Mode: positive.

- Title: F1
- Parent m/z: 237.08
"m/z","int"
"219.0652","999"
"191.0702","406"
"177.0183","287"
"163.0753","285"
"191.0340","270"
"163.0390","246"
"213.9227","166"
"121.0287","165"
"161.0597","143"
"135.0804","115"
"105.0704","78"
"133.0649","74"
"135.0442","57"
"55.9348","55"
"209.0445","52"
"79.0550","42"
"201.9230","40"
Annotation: By mass alone: 135.0804 C9H11O+, 105.0704 C8H9+. Eluted at 147 s.

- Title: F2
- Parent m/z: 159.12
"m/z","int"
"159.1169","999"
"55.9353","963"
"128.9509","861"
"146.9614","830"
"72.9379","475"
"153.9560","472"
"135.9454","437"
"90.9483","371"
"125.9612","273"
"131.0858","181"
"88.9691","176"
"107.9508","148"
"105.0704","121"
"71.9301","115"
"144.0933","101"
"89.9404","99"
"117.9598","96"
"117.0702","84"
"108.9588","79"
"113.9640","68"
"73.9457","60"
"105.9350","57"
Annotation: No annotation. Eluted at 173 s.

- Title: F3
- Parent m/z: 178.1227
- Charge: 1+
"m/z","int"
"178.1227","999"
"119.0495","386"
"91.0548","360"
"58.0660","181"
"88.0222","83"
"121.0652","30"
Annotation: By mass alone: 121.0652 C8H9O+, 91.0548 C7H7+. Eluted at 163 s.

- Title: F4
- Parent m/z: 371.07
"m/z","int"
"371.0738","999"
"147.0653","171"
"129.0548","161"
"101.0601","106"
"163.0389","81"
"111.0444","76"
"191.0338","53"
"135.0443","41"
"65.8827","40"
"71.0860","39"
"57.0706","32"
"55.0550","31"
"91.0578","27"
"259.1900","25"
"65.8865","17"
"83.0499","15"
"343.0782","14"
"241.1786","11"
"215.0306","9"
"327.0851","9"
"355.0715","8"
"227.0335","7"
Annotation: By mass alone: 147.0653 C6H11O4+, 129.0548 C6H9O3+, 111.0444 C6H7O2+, 101.0601 C5H9O2+, 71.0860 C5H11+. Eluted at 159 s.

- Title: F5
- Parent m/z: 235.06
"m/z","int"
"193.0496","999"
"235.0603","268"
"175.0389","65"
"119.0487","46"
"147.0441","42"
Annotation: Not annotated. Eluted at 147 s.

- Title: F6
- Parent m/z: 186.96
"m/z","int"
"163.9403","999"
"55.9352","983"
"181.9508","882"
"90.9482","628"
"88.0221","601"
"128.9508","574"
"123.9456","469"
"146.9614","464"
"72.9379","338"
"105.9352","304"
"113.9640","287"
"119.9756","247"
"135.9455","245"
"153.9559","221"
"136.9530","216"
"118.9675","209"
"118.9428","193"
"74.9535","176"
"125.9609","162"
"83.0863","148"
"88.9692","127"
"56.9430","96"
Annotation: Likely inorganic or metal-containing ion. Eluted at 157 s.

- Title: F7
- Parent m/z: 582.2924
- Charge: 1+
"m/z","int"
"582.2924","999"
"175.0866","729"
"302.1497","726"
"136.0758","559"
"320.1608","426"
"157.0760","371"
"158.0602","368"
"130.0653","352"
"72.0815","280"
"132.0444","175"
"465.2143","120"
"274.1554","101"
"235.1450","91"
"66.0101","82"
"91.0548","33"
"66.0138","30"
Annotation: By mass alone: 157.0760 C10H9N2+, 136.0758 C8H10NO+, 132.0444 C8H6NO+, 130.0653 C9H8N+. Eluted at 154 s.

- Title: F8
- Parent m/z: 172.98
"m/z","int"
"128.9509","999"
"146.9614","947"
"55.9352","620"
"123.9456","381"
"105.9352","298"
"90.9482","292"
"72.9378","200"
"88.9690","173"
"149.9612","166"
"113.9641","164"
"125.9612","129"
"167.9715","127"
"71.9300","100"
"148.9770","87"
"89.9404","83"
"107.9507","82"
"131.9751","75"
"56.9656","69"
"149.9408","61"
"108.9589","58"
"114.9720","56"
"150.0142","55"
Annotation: Likely inorganic or metal-containing ion. Eluted at 150 s.

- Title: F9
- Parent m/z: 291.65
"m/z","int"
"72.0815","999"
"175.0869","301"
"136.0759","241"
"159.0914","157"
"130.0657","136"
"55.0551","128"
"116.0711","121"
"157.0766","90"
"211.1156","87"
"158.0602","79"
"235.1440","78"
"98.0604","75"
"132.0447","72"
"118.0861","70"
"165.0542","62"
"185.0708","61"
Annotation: Unknown. Eluted at 154 s.

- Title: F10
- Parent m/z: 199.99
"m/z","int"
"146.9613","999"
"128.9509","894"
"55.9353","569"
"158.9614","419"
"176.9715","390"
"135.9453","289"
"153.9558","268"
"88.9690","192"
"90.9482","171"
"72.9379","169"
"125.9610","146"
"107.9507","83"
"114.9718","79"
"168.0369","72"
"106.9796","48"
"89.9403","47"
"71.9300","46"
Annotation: Likely inorganic or metal-containing ion. Eluted at 160 s.

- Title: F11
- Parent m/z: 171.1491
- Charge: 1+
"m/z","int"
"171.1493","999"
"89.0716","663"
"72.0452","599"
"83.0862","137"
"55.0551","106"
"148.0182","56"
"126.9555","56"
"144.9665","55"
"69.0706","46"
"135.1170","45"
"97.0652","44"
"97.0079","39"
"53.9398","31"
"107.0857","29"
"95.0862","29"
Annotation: By mass alone: 97.0652 C6H9O+, 89.0716 C3H9N2O+. Eluted at 149 s.

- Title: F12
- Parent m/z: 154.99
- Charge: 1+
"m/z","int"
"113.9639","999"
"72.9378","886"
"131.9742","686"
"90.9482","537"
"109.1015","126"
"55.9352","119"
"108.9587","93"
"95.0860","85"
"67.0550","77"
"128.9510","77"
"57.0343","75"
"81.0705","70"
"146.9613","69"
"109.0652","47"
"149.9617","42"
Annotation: Likely inorganic or metal-containing ion. Eluted at 156 s.

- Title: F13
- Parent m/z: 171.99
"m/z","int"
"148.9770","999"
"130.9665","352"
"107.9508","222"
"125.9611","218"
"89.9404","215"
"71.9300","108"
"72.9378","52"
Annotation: Likely inorganic or metal-containing ion. Eluted at 158 s.

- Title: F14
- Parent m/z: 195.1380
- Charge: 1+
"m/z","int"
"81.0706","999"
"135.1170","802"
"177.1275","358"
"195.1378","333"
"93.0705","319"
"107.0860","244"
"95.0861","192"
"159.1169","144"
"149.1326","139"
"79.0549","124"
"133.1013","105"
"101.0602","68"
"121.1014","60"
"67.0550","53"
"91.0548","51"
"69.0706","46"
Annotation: By mass alone: 149.1326 C11H17+, 135.1170 C10H15+, 133.1013 C10H13+, 121.1014 C9H13+, 107.0860 C8H11+, 101.0602 C5H9O2+, 95.0861 C7H11+, 93.0705 C7H9+, 91.0548 C7H7+. Eluted at 171 s.

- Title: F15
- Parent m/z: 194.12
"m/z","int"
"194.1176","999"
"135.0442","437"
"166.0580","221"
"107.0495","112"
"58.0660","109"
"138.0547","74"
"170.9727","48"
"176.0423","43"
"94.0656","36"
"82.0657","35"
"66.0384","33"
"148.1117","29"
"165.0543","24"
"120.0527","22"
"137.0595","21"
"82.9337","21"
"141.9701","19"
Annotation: By mass alone: 94.0656 C6H8N+, 82.0657 C5H8N+. Eluted at 159 s.

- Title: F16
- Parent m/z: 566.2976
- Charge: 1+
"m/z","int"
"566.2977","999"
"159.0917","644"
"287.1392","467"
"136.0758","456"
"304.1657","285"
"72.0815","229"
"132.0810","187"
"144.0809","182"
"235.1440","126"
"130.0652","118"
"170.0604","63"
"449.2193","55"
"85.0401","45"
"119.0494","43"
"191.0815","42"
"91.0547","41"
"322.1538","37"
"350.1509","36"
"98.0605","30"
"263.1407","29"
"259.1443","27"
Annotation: By mass alone: 159.0917 C10H11N2+, 144.0809 C10H10N+, 136.0758 C8H10NO+, 132.0810 C9H10N+, 130.0652 C9H8N+, 91.0547 C7H7+, 85.0401 C3H5N2O+. Eluted at 170 s.

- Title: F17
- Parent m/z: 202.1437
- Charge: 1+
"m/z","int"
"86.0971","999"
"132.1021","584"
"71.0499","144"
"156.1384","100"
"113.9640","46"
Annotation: By mass alone: 156.1384 C9H18NO+, 132.1021 C6H14NO2+. Eluted at 151 s.

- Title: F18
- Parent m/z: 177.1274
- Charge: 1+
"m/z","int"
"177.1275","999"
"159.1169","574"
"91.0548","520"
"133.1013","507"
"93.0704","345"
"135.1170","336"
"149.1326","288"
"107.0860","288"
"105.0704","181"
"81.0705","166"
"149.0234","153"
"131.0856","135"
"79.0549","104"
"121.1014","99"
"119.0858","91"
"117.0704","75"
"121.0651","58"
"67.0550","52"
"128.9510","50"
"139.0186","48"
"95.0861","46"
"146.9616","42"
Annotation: By mass alone: 159.1169 C12H15+, 149.1326 C11H17+, 135.1170 C10H15+, 133.1013 C10H13+, 131.0856 C10H11+, 121.1014 C9H13+, 121.0651 C8H9O+, 119.0858 C9H11+, 117.0704 C9H9+, 107.0860 C8H11+, 105.0704 C8H9+, 95.0861 C7H11+, 93.0704 C7H9+, 91.0548 C7H7+. Eluted at 172 s.

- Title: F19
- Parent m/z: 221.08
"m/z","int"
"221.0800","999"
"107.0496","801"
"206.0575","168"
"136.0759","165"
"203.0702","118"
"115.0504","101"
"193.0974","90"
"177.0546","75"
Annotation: By mass alone: 115.0504 C4H7N2O2+, 107.0496 C7H7O+. Eluted at 170 s.

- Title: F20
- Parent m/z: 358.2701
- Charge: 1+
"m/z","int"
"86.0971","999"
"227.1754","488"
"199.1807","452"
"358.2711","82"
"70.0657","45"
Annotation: By mass alone: 86.0971 C5H12N+. Eluted at 147 s.

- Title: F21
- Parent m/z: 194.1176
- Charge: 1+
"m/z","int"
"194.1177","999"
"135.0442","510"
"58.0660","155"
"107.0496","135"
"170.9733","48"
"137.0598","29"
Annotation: By mass alone: 137.0598 C8H9O2+, 107.0496 C7H7O+. Eluted at 182 s.

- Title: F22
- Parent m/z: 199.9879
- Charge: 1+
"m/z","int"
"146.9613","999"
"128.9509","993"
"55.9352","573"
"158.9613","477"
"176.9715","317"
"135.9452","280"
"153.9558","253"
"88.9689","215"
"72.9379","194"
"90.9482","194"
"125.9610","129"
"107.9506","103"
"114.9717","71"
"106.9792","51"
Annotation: Likely inorganic or metal-containing ion. Eluted at 157 s.

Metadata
Sample origin: Penicillium brevicompactum
Acquired on: Q Exactive Plus
Preparation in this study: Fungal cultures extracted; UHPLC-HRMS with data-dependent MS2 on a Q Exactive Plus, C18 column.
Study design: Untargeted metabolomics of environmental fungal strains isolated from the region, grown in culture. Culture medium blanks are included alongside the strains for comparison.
Method: UHPLC-HRMS ddMS2 C18 Q Exactive Plus
Dataset: environmental fungi dataset 01
MassIVE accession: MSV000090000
